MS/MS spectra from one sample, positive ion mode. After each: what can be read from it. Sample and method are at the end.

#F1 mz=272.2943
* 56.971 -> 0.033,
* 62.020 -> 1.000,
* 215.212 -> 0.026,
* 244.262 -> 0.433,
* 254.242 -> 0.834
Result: Precursor loses C2H4 to 244.262. Tentative composition C17H38NO+. RT 7.5 min.

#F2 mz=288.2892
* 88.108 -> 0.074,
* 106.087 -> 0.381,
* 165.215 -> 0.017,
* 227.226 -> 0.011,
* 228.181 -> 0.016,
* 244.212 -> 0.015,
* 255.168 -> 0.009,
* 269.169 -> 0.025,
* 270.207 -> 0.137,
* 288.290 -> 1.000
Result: Tentative composition C17H38NO2+. Estimated probability 0.90. RT 7.6 min.
Structure candidates for C17H34O2 [M+NH4]+, most likely first: Methyl hexadecanoate, CCCCCCCCCCCCCCCC(=O)OC: 30% | FA 17:0, CCCCCCCCCCCCCCCCC(=O)O: 8% | none of these: 62%

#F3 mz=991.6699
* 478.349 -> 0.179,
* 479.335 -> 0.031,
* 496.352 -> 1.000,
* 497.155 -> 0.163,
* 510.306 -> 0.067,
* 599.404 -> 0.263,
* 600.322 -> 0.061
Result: Composition C48H101N2O14P2+; not identified further. A better scan would help confirm this. Estimated probability 0.95. RT 7.4 min.

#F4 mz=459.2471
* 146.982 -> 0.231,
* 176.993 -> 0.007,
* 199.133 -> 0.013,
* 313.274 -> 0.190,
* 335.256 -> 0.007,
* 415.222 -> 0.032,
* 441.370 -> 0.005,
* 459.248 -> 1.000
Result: [M+Na]+ of C21H41O7P; a weak lead is C=COP(=O)(O)OCC(O)COC(=O)CCCCCCCCCCCCCCC or something close to it. Class: Glycerophospholipids. Estimated probability 0.51. RT 7.5 min.
Structure candidates for C21H41O7P [M+Na]+, most likely first: C=COP(=O)(O)OCC(O)COC(=O)CCCCCCCCCCCCCCC: 25% | CCCCCCCCCCCCCCCC(=O)OCC(O)COP1(=O)OCCO1 (in silico): 10% | none of these: 65%

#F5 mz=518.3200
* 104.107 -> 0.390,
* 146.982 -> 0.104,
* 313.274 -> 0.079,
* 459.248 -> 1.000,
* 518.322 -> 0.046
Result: Precursor loses C3H9N to 459.248. Likely the lipid LPC 16:0 (C24H50NO7P, [M+Na]+). Estimated probability 0.73. RT 7.4 min.

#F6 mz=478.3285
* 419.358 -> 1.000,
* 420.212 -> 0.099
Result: Composition C24H49NO6P+; not identified further. A better scan would help confirm this. RT 7.4 min.

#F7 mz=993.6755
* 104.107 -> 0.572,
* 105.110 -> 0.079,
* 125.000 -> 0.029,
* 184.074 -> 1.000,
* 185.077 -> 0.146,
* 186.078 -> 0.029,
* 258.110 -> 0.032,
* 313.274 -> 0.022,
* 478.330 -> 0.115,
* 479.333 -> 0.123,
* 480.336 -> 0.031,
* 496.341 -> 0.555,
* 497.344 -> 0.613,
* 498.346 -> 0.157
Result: Tentative composition C48H101N2O14P2+. The selected precursor is its M+2 isotope peak. Estimated probability 0.87. RT 7.4 min.

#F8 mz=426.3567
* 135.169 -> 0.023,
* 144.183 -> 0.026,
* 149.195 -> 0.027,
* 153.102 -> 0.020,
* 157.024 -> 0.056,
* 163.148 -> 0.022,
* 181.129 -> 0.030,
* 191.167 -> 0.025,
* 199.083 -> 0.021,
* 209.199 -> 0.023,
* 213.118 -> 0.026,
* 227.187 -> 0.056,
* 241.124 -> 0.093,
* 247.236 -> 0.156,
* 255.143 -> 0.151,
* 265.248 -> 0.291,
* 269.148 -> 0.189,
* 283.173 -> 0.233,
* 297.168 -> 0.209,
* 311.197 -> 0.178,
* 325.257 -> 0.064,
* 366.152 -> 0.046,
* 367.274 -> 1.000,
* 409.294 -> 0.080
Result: Tentative composition C25H48NO4+. RT 7.4 min.

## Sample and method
Source: Homo sapiens
Material: plasma
Extract: modified Folch chloroform/methanol
Method: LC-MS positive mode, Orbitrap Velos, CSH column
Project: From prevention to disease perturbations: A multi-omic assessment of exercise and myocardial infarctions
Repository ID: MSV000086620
